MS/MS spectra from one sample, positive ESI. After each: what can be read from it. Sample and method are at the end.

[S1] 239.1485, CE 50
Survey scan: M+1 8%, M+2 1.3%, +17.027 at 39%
strong (>30%): 89.060 [C4H9O2+ loss of C6H14O4]
medium (5-30%): 133.086 [C6H13O3+ loss of C4H10O3] 170.731
Assignment: The ion is C10H23O6+. This scan alone may not settle the call. Confidence 0.97. Elutes at 120 s.
Possible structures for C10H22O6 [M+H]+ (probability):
  pentaethylene glycol, OCCOCCOCCOCCOCCO, p=0.38
  something else, p=0.62

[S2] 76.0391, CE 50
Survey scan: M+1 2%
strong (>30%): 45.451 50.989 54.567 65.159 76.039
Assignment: Tentative composition C2H6NO2+. This scan alone may not settle the call. Much of the strong signal is not assigned to this ion. Elutes at 120 s.

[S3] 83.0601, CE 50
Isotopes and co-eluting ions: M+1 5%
strong (>30%): 42.034 [C2H4N+ loss of C2H3N]
medium (5-30%): 83.060 [precursor]
weak (<5%): 40.454 55.546 77.077
Assignment: The ion is C4H7N2+. This scan alone may not settle the call. Confidence 0.98. Elutes at 120 s.

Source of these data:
Source: Homo sapiens (uninfected)
MS platform: Thermo Orbitrap Exploris 240
Dose: 41 µM
Time: 8 h
Material: red blood cells
Health: uninfected
This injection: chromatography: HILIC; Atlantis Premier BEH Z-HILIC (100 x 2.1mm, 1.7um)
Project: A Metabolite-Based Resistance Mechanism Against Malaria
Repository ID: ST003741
